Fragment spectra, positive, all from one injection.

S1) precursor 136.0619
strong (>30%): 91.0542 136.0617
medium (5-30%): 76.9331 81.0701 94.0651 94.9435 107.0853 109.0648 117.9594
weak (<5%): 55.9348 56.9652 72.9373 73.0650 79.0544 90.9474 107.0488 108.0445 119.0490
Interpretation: Tentative composition C5H6N5+. This spectrum alone may not be enough to confirm it. RT = 55 s

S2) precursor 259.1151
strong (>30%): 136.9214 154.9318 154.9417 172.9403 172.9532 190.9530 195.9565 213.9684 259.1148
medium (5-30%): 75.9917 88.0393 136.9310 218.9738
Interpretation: Likely inorganic or metal-containing ion. (p = 0.80). RT = 82 s

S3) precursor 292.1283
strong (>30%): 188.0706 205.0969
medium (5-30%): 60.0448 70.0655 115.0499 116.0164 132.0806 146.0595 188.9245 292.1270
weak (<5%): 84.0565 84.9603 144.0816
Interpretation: [M+H]+ of C14H17N3O4; probably NC(CO)C(=O)NC(Cc1c[nH]c2ccccc12)C(=O)O or a near isomer. Likely class: Carboxylic acids and derivatives. (p = 0.73). RT = 90 s.
Candidates for C14H17N3O4 [M+H]+, with the chance of each: NC(CO)C(=O)NC(Cc1c[nH]c2ccccc12)C(=O)O: 0.73; not listed: 0.27

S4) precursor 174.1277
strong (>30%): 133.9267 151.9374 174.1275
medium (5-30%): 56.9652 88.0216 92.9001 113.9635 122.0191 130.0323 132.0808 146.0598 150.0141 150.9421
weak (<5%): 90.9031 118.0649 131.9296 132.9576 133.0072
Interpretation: Neutral losses: C3H6 to 132.0808. Tentative composition C12H16N+. Much of the strong signal is not assigned to this ion. RT = 104 s

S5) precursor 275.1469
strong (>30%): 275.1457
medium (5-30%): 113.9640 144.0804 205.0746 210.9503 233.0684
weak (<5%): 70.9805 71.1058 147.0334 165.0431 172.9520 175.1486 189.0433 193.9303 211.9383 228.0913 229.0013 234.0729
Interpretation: Composition C11H24NaO6+; not identified further. Another ion of the same compound would help confirm this. RT = 115 s

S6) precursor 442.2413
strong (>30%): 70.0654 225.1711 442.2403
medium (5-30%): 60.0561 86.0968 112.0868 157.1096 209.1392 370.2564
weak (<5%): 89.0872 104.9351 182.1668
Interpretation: Fragments with one fitting formula: 112.0868 C5H10N3+, 86.0968 C5H12N+, 70.0654 C4H8N+. Often a marker: 86.0968 (leucine or isoleucine immonium), 70.0654 (proline immonium); isomers are possible. RT = 117 s

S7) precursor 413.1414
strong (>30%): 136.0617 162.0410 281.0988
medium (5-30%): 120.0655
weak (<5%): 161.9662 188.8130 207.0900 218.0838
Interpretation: Neutral losses: C5H8O4 to 281.0988. Likely N6-Threonylcarbamoyladenosine, CC(O)C(NC(=O)Nc1ncnc2c1ncn2C1OC(CO)C(O)C1O)C(=O)O (C15H20N6O8, [M+H]+). Likely class: Purine nucleosides. (p = 0.76). RT = 119 s.
Candidates for C15H20N6O8 [M+H]+, with the chance of each: N6-Threonylcarbamoyladenosine, CC(O)C(NC(=O)Nc1ncnc2c1ncn2C1OC(CO)C(O)C1O)C(=O)O: 0.76; not listed: 0.24

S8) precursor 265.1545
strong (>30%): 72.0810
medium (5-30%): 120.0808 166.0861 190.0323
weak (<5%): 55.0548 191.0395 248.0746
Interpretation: [M+H]+ of C14H20N2O3; probably Valylphenylalanine, CC(C)C(N)C(=O)NC(Cc1ccccc1)C(=O)O or a near isomer. Likely class: Carboxylic acids and derivatives. (p = 0.76). RT = 120 s.
Candidates for C14H20N2O3 [M+H]+, with the chance of each: Valylphenylalanine, CC(C)C(N)C(=O)NC(Cc1ccccc1)C(=O)O: 0.76; not listed: 0.24

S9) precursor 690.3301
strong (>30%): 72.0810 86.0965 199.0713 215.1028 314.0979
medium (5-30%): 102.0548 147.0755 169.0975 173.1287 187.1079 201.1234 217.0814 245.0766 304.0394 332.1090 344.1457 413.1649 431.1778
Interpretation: Fragments with one fitting formula: 173.1287 C8H17N2O2+, 169.0975 C8H13N2O2+, 102.0548 C4H8NO2+, 86.0965 C5H12N+, 72.0810 C4H10N+. Often a marker: 86.0965 (leucine or isoleucine immonium); isomers are possible. RT = 124 s

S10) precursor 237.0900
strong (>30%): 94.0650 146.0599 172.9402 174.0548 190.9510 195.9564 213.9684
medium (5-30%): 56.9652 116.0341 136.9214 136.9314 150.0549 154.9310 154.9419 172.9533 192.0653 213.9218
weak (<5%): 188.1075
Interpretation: Fragments with one fitting formula: 116.0341 C4H6NO3+, 94.0650 C6H8N+. RT = 138 s

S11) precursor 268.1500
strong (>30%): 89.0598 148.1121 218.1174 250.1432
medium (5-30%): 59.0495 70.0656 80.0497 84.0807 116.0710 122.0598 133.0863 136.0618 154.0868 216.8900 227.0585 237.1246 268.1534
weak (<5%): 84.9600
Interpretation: Fragments with one fitting formula: 136.0618 C5H6N5+, 133.0863 C6H13O3+, 116.0710 C5H10NO2+, 89.0598 C4H9O2+, 84.0807 C5H10N+, 80.0497 C5H6N+, 70.0656 C4H8N+, 59.0495 C3H7O+. Often a marker: 133.0863 (polyethylene glycol unit), 89.0598 (polyethylene glycol unit); isomers are possible. RT = 145 s

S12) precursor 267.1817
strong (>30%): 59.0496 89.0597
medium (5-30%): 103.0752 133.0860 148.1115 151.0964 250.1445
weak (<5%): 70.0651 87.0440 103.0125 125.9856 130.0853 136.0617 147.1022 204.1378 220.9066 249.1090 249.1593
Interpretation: Fragments with one fitting formula: 148.1115 C10H14N+, 133.0860 C6H13O3+, 103.0752 C5H11O2+, 89.0597 C4H9O2+, 59.0496 C3H7O+. Often a marker: 133.0860 (polyethylene glycol unit), 89.0597 (polyethylene glycol unit); isomers are possible. RT = 147 s

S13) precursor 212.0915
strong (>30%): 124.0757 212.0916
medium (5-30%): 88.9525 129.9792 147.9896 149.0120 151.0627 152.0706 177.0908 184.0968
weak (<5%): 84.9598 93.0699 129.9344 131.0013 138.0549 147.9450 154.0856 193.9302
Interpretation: Neutral losses: CO to 184.0968, C2H4O2 to 152.0706. Composition C10H14NO4+; not identified further. A better scan would help confirm this. (p = 0.90). RT = 165 s

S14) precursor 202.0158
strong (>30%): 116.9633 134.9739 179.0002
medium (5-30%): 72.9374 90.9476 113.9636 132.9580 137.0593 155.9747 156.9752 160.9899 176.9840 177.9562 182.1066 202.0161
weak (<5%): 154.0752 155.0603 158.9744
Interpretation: Likely inorganic or metal-containing ion. (p = 0.80). RT = 182 s

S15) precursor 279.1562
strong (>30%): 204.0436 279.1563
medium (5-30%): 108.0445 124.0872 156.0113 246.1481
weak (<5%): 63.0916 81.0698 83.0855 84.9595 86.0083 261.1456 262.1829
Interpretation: Fragments with one fitting formula: 124.0872 C6H10N3+, 83.0855 C6H11+, 81.0698 C6H9+. RT = 184 s

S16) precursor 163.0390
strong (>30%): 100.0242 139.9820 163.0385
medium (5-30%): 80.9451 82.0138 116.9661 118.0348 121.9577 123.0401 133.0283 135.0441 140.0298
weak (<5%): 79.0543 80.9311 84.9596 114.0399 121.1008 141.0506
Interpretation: Neutral losses: CO to 135.0441, CH2O to 133.0283. Tentative composition C9H7O3+. May be an in-source fragment. Much of the strong signal is not assigned to this ion. RT = 238 s

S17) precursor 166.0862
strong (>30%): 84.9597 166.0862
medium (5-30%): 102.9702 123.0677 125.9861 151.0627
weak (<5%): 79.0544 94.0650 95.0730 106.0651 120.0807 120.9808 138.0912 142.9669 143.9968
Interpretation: Ion C9H12NO2+, likely [M+H]+ of C9H11NO2; structure open. RT = 239 s

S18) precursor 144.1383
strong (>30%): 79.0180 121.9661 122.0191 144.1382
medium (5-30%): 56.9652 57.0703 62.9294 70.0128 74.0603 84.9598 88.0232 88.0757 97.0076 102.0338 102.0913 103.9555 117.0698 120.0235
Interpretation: Neutral losses: C4H8 to 88.0757. Ion C8H18NO+, likely [M+H]+ of C8H17NO; structure open. Much of the strong signal is not assigned to this ion. RT = 242 s

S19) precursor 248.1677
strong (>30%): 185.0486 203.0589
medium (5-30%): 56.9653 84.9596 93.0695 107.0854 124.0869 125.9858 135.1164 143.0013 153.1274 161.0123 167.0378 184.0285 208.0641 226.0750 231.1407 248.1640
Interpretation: Neutral losses: NH3 to 231.1407. Composition C12H26NO2S+; not identified further. A better scan would help confirm this. Much of the strong signal is not assigned to this ion. RT = 248 s

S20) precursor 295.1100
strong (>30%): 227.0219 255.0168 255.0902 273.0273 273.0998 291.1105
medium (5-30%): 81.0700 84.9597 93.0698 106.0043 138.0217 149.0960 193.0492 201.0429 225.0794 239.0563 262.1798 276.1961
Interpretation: Fragments with one fitting formula: 149.0960 C10H13O+, 93.0698 C7H9+, 81.0700 C6H9+. RT = 248 s

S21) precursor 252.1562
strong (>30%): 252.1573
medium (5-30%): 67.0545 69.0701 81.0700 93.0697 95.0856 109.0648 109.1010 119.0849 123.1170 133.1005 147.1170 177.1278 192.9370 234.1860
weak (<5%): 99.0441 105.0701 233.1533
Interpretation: Tentative composition C12H23NNaO3+. Another ion of the same compound would help confirm this. (p = 0.71). RT = 260 s

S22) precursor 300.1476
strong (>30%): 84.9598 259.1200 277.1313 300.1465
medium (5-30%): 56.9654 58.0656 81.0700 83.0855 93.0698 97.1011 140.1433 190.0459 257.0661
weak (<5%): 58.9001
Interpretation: Fragments with one fitting formula: 140.1433 C9H18N+, 97.1011 C7H13+, 93.0698 C7H9+, 83.0855 C6H11+, 81.0700 C6H9+, 58.0656 C3H8N+. RT = 260 s

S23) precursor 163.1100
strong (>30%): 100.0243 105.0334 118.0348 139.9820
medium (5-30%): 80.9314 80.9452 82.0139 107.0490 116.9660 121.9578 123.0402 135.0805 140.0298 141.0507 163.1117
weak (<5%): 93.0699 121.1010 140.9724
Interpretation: Fragments with one fitting formula: 135.0805 C9H11O+, 107.0490 C7H7O+. RT = 261 s

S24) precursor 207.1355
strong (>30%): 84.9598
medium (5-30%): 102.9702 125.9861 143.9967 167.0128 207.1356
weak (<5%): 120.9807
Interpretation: Composition C11H20NaO2+; not identified further. Another ion of the same compound would help confirm this. Much of the strong signal is not assigned to this ion. RT = 261 s

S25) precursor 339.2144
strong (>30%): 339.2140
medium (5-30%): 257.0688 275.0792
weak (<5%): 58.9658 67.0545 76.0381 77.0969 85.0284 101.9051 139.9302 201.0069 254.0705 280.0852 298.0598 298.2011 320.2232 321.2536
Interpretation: Fragments with one fitting formula: 85.0284 C4H5O2+, 67.0545 C5H7+. RT = 265 s

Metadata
Organism or sample type: Mus musculus
Acquired on: Q Exactive
Preparation in this study: Serum extracted with methanol-water (4:1), with sulfonamide internal standards; reverse-phase C18 LC, Q Exactive, positive electrospray.
Extract: methanol-water (4:1)
Health: healthy
Method: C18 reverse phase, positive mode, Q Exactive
Strain: C57BL/6N
Treatment: control (no sleep deprivation)
Material: serum
Project: ONR Primary - plasma
Tags: sleep, GNPS, plasma, metabolomics
MassIVE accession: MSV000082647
